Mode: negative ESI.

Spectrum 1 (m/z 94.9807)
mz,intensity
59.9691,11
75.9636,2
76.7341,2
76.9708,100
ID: The ion is CH3O3S-. Retention 6.2 min. Energy setting: 30.
Ranked candidates for CH4O3S [M-H]-: Methanesulfonic acid, CS(=O)(=O)O 0.06 | hydroxymethanesulfinic acid, O=S(O)CO 0.04 | sulfanylmethanetriol, OC(O)(O)S 0.03 | none of these 0.87
Peak formulas, by exact mass: 76.9708 CHO2S- loss of H2O

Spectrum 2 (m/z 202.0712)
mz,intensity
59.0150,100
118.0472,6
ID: Likely formula C8H13NO5 ([M-H]-, ion C8H12NO5-). This scan alone may not settle the call. The spectrum may be mixed. Retention 6.2 min. Energy setting: 30.
Peak formulas, by exact mass: 59.0150 C2H3O2-

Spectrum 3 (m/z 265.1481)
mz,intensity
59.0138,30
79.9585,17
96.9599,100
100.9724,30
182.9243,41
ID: Tentative composition C12H25O4S-. Retention 6.2 min. Energy setting: 30.
Ranked candidates for C12H26O4S [M-H]-: Dodecyl sulfate, CCCCCCCCCCCCOS(=O)(=O)O 0.30 | none of these 0.70
Peak formulas, by exact mass: 59.0138 C2H3O2- | 96.9599 HO4S-

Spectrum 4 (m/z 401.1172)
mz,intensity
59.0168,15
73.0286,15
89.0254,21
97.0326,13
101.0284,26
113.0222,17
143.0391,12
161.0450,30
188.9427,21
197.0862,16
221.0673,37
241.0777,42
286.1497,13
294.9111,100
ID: Fragments with one fitting formula: 73.0286 C3H5O2-. No confident formula. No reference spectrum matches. Retention 6.2 min. Energy setting: 30.

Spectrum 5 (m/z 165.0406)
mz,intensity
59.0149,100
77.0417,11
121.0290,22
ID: The ion is C5H9O6-. The spectrum may be mixed. Retention 6.2 min. Energy setting: 30.
Ranked candidates: Xylonic acid, O=C(O)C(O)C(O)C(O)CO as [M-H]- 0.08 | Xylan,Birch, OC1OC(O)C(O)C(O)C1O as [M-H]- 0.05 | Glycolaldehyde dimer, OC1COC(O)CO1 as [M+HCOO]- 0.03 | none of these 0.84
Peak formulas, by exact mass: 59.0149 C2H3O2-

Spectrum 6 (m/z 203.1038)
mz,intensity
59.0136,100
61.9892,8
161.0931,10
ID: Tentative composition C8H15N2O4-. The spectrum may be mixed. Retention 6.2 min. Energy setting: 30.
Ranked candidates for C8H16N2O4 [M-H]-: N(6)-acetyl-N(6)-hydroxy-lysine, CC(=O)N(O)CCCCC(N)C(=O)O 0.25 | none of these 0.75
Peak formulas, by exact mass: 59.0136 C2H3O2- | 161.0931 C6H13N2O3- loss of C2H2O

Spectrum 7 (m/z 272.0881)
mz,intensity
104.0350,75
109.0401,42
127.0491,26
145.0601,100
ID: Tentative composition C9H19ClNO6-. Another ion of the same compound would help confirm this. Retention 6.2 min. Energy setting: 30.

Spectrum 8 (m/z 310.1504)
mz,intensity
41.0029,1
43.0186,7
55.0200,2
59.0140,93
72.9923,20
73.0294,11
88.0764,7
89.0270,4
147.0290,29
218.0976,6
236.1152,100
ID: Formula candidates: C12H24NO8- 0.88. Assuming C12H24NO8-: fragments: 236.1152 C9H18NO6-, 147.0290 C5H7O5-, 88.0764 C4H10NO-, 73.0294 C3H5O2-, 72.9923 C2HO3-, 59.0140 C2H3O2-, 43.0186 C2H3O-. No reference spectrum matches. Retention 6.2 min. Energy setting: 30.

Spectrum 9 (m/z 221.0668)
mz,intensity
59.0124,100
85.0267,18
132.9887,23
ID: Tentative composition C8H13O7-. This scan alone may not settle the call. Retention 6.2 min. Energy setting: 30.
Ranked candidates: Glyceryl diacetate, CC(=O)OCC(CO)OC(C)=O as [M+HCOO]- 0.15 | CC(=O)OCC1OC(O)C(O)C(O)C1O as [M-H]- 0.03 | none of these 0.82
Peak formulas, by exact mass: 59.0124 C2H3O2-

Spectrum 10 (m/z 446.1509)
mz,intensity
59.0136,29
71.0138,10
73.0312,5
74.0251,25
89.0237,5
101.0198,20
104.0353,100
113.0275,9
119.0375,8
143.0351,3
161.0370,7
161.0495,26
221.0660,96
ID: Tentative composition C15H28NO14-. Retention 6.2 min. Energy setting: 30.
Peak formulas, by exact mass: 59.0136 C2H3O2- | 71.0138 C3H3O2- | 73.0312 C3H5O2- | 74.0251 C2H4NO2- | 89.0237 C3H5O3- | 104.0353 C3H6NO3- | 221.0660 C8H13O7-

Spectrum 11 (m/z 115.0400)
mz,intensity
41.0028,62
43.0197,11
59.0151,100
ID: Tentative composition C5H7O3-. Another ion of the same compound would help confirm this. The spectrum may be mixed. Retention 6.2 min. Energy setting: 30.
Peak formulas, by exact mass: 41.0028 C2HO- loss of C3H6O2 | 43.0197 C2H3O- loss of C3H4O2 | 59.0151 C2H3O2- loss of C3H4O

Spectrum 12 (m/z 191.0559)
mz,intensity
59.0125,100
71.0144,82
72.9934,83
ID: Likely formula C7H12O6 ([M-H]-, ion C7H11O6-). Retention 6.2 min. Energy setting: 30.
Ranked candidates for C7H12O6 [M-H]-: 5-(hydroxymethyl)-6,8-dioxabicyclo[3.2.1]octane-2,3,4-triol, OCC12OCC(O1)C(O)C(O)C2O 0.26 | 1-(hydroxymethyl)-6,8-dioxabicyclo[3.2.1]octane-2,3,4-triol, OCC12COC(O1)C(O)C(O)C2O 0.05 | 2-hydroxy-4-(2-methoxyethoxy)-4-oxobutanoic acid, COCCOC(=O)CC(O)C(=O)O 0.03 | none of these 0.66
Peak formulas, by exact mass: 59.0125 C2H3O2- | 71.0144 C3H3O2- | 72.9934 C2HO3-

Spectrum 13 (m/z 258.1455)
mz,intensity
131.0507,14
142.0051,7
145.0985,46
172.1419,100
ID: Tentative composition C11H20N3O4-. This scan alone may not settle the call. Retention 6.2 min. Energy setting: 30.

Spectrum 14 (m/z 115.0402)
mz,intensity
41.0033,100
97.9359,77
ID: Tentative composition C5H7O3-. This scan alone may not settle the call. Retention 6.2 min. Energy setting: 30.
Peak formulas, by exact mass: 41.0033 C2HO- loss of C3H6O2

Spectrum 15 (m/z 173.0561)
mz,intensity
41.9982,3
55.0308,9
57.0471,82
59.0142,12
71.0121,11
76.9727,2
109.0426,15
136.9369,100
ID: Tentative composition C6H9N2O4-. Another ion of the same compound would help confirm this. Much of the strong signal is not assigned to this ion. Retention 6.2 min. Energy setting: 30.

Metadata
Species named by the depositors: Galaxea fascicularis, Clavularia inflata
Mass spectrometer: ABI Sciex 6600 TripleTOF
Study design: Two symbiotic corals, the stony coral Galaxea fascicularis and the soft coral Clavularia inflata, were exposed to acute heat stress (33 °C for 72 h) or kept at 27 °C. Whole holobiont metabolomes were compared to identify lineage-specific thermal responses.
Treatment: heat stress (33 °C)
Method: HILIC, negative mode
Time: 72 h
Material: whole coral holobiont
Title: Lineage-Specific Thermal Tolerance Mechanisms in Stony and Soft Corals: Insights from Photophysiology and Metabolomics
